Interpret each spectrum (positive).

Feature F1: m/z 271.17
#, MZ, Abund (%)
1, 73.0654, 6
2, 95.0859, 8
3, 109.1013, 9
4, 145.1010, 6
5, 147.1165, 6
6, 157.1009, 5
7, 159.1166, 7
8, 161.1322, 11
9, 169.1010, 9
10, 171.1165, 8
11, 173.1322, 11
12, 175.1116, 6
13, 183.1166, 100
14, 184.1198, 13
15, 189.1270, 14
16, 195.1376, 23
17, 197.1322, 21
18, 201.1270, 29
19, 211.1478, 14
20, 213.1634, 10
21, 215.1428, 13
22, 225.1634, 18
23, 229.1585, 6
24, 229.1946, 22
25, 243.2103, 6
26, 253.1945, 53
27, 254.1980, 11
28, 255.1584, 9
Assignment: By mass alone: 173.1322 C13H17+, 171.1165 C13H15+, 169.1010 C13H13+, 161.1322 C12H17+, 159.1166 C12H15+, 157.1009 C12H13+, 147.1165 C11H15+, 145.1010 C11H13+, 109.1013 C8H13+, 95.0859 C7H11+. Formula: undetermined. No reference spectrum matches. RT = 2591 s

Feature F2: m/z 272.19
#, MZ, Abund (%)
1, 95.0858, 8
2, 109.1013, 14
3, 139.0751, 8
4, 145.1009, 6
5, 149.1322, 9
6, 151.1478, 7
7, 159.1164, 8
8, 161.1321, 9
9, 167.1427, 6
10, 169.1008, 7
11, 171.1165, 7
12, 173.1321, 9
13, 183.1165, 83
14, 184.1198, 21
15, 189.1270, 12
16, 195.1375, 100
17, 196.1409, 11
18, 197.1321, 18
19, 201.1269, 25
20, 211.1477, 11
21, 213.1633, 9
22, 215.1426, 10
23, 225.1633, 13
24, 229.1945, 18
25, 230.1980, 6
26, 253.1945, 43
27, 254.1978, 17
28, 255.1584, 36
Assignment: By mass alone: 151.1478 C11H19+, 149.1322 C11H17+, 109.1013 C8H13+, 95.0858 C7H11+. Formula: undetermined. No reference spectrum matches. RT = 2596 s

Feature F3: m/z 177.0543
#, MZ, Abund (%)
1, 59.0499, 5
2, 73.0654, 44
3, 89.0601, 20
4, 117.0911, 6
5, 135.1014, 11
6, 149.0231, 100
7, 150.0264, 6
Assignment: Formula: undetermined. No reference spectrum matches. RT = 2580 s

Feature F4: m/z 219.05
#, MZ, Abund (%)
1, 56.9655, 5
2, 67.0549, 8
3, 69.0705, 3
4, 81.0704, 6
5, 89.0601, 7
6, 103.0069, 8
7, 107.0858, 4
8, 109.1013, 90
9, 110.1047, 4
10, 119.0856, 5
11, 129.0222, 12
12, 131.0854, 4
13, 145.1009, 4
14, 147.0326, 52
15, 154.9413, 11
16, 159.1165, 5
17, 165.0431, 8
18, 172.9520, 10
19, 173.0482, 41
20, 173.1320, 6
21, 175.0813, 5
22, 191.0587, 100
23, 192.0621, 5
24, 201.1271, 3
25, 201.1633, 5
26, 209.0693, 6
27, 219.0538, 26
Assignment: By mass alone: 89.0601 C4H9O2+. Formula: undetermined. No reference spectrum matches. RT = 2581 s

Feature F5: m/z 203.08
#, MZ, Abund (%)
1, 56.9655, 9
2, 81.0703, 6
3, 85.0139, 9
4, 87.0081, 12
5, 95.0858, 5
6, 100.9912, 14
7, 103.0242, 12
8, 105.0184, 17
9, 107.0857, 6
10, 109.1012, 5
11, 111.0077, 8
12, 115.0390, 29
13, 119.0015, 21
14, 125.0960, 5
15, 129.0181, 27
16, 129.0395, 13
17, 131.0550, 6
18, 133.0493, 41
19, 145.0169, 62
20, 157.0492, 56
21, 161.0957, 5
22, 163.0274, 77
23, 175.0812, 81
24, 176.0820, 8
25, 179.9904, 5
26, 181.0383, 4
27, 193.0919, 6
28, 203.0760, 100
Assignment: By mass alone: 157.0492 C7H9O4+, 133.0493 C5H9O4+, 129.0181 C5H5O4+, 125.0960 C8H13O+, 107.0857 C8H11+, 95.0858 C7H11+. Formula: undetermined. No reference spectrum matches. RT = 2585 s

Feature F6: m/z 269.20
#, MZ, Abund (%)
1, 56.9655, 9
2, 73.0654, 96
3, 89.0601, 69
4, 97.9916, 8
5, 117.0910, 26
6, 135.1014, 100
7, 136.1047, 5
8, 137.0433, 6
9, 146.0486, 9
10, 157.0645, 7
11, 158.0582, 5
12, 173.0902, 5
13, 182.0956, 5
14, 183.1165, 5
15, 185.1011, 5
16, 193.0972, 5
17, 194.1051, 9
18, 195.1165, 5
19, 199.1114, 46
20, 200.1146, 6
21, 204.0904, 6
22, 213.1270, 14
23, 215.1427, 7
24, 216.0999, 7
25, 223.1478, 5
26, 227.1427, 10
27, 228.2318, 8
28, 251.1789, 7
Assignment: Possibly a dimer of the ion at 135.1014. Formula: undetermined. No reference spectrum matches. RT = 2579 s

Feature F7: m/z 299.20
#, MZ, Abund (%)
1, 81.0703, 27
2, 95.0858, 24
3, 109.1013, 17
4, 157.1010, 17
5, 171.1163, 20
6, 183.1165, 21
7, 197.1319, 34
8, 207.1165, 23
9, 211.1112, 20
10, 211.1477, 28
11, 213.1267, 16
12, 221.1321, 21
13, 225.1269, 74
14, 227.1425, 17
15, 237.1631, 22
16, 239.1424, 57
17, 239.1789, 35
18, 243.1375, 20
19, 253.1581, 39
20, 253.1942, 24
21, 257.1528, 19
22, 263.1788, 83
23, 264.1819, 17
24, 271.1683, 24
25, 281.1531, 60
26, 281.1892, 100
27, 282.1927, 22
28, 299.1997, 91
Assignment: By mass alone: 171.1163 C13H15+, 157.1010 C12H13+, 109.1013 C8H13+, 95.0858 C7H11+. Formula: undetermined. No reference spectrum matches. RT = 2591 s

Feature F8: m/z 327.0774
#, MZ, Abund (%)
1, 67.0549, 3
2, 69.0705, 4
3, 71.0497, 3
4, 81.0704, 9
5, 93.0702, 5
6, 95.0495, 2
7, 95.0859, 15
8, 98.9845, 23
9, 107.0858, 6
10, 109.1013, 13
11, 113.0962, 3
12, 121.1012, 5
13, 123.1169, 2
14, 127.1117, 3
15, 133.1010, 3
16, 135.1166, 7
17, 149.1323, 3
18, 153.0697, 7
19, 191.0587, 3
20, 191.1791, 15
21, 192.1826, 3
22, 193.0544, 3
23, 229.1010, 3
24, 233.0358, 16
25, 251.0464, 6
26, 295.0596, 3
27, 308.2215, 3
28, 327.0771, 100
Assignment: By mass alone: 123.1169 C9H15+, 121.1012 C9H13+, 113.0962 C7H13O+, 109.1013 C8H13+, 107.0858 C8H11+, 95.0859 C7H11+, 93.0702 C7H9+. Formula: undetermined. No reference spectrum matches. RT = 2594 s

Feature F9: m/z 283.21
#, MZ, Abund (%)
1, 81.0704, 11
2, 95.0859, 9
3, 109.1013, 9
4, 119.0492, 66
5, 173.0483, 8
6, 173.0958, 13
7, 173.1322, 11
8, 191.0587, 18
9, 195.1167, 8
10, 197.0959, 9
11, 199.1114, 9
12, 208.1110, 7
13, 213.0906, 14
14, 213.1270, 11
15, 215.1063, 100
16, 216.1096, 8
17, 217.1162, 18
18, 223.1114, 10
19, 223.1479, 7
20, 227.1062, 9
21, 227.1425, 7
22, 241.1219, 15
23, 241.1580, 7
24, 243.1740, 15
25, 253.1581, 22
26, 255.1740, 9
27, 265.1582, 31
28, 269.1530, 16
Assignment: By mass alone: 109.1013 C8H13+, 95.0859 C7H11+. Formula: undetermined. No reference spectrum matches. RT = 2594 s

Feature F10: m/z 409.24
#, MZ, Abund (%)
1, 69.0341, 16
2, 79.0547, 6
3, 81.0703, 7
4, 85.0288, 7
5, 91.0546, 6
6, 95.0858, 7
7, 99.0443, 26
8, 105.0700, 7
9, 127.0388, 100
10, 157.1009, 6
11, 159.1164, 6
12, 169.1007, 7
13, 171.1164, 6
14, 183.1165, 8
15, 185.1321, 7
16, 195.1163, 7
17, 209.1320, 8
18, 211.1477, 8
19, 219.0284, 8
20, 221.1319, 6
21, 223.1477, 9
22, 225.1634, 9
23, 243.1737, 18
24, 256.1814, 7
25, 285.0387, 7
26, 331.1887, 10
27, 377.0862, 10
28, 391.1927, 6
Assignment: By mass alone: 171.1164 C13H15+, 169.1007 C13H13+, 159.1164 C12H15+, 157.1009 C12H13+, 127.0388 C6H7O3+, 105.0700 C8H9+, 99.0443 C5H7O2+, 95.0858 C7H11+, 91.0546 C7H7+, 85.0288 C4H5O2+. Formula: undetermined. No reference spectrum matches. RT = 2596 s

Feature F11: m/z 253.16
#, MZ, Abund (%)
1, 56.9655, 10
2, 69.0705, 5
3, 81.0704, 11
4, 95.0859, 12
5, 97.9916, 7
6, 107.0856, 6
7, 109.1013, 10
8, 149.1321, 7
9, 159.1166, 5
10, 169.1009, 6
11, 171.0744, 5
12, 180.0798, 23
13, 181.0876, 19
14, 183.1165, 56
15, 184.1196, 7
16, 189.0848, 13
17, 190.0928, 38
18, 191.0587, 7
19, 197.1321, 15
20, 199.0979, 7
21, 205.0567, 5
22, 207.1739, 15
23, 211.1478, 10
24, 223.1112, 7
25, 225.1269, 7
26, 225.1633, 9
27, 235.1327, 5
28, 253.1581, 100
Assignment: By mass alone: 169.1009 C13H13+, 159.1166 C12H15+, 149.1321 C11H17+, 109.1013 C8H13+, 107.0856 C8H11+, 95.0859 C7H11+. Formula: undetermined. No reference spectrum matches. RT = 2588 s

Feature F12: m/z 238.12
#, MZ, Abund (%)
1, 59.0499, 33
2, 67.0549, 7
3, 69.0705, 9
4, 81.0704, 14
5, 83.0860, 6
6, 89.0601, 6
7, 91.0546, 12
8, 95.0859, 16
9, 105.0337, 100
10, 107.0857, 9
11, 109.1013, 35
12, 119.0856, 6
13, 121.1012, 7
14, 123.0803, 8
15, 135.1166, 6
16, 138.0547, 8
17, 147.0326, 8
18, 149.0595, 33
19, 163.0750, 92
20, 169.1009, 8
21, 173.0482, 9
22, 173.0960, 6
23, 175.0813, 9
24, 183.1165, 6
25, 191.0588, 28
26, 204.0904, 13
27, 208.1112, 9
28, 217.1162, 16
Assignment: By mass alone: 169.1009 C13H13+, 138.0547 C7H8NO2+, 135.1166 C10H15+, 123.0803 C8H11O+, 121.1012 C9H13+, 119.0856 C9H11+, 109.1013 C8H13+, 107.0857 C8H11+, 95.0859 C7H11+. Formula: undetermined. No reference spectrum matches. RT = 2597 s

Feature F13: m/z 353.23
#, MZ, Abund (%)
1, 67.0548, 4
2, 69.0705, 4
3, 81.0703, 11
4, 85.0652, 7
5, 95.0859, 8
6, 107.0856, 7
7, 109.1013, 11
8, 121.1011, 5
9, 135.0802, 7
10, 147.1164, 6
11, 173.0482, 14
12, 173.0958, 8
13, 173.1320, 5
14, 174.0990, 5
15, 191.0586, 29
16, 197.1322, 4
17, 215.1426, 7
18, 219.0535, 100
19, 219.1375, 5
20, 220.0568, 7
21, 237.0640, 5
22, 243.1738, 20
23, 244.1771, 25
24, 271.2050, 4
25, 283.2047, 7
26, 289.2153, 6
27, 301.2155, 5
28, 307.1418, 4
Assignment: By mass alone: 147.1164 C11H15+, 135.0802 C9H11O+, 121.1011 C9H13+, 109.1013 C8H13+, 107.0856 C8H11+, 95.0859 C7H11+, 85.0652 C5H9O+. Formula: undetermined. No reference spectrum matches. RT = 2592 s

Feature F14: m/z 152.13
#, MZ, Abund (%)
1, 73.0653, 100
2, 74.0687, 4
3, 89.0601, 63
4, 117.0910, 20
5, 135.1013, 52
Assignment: Formula: undetermined. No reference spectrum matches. RT = 2582 s

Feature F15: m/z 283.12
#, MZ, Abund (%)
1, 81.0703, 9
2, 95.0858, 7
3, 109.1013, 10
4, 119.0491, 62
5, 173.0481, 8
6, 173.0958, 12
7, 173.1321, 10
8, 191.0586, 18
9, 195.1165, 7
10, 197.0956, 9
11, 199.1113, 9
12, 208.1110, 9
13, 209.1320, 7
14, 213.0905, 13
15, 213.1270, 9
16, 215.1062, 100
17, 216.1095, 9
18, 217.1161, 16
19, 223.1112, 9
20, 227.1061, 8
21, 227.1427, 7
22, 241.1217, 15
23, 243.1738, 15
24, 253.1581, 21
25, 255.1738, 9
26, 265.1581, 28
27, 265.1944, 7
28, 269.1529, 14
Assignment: By mass alone: 173.1321 C13H17+, 109.1013 C8H13+, 95.0858 C7H11+. Formula: undetermined. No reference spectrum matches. RT = 2592 s

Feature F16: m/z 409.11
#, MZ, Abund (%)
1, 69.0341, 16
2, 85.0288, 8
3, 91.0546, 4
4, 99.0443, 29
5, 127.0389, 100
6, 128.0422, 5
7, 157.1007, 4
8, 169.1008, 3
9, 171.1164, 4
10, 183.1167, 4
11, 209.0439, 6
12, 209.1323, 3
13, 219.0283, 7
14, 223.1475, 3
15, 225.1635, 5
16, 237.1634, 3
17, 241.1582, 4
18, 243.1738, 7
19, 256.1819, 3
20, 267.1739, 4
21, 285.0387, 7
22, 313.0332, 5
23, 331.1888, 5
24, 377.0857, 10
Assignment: By mass alone: 127.0389 C6H7O3+, 99.0443 C5H7O2+. Formula: undetermined. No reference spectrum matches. RT = 2588 s

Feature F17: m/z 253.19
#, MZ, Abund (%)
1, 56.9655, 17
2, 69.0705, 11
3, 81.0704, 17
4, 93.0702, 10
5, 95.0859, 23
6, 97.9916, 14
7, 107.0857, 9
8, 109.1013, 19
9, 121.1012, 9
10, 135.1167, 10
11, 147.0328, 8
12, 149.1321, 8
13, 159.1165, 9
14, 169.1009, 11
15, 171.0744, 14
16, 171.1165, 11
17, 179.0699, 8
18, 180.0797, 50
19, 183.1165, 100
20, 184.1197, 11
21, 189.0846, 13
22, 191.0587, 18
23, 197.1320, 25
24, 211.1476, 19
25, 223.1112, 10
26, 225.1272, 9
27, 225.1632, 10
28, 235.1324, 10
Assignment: By mass alone: 149.1321 C11H17+, 135.1167 C10H15+, 121.1012 C9H13+, 109.1013 C8H13+, 107.0857 C8H11+, 95.0859 C7H11+, 93.0702 C7H9+. Formula: undetermined. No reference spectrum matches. RT = 2579 s

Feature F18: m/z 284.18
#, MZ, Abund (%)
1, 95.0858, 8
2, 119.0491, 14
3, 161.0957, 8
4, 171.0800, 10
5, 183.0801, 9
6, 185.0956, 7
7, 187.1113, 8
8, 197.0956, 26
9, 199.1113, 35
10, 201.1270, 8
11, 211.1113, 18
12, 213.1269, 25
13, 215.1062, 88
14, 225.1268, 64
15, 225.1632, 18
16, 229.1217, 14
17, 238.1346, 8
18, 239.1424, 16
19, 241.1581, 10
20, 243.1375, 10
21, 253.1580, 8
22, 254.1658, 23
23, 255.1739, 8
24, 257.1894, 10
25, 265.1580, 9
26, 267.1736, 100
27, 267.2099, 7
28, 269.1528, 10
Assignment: By mass alone: 95.0858 C7H11+. Formula: undetermined. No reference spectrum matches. RT = 2595 s

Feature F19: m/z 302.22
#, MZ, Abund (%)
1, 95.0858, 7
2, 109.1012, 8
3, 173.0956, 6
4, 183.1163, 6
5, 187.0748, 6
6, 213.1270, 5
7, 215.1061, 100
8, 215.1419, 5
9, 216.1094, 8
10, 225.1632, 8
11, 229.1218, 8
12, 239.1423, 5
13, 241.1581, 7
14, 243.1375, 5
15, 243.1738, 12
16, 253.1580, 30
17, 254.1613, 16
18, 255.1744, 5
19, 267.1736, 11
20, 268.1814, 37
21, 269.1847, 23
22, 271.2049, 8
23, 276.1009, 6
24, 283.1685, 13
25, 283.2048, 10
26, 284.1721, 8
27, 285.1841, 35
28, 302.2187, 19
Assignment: By mass alone: 109.1012 C8H13+, 95.0858 C7H11+. Formula: undetermined. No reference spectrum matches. RT = 2590 s

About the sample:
Species: Aspergillus wentii
Acquired on: Q Exactive
Data set: FAC-MS A terreus
Accession: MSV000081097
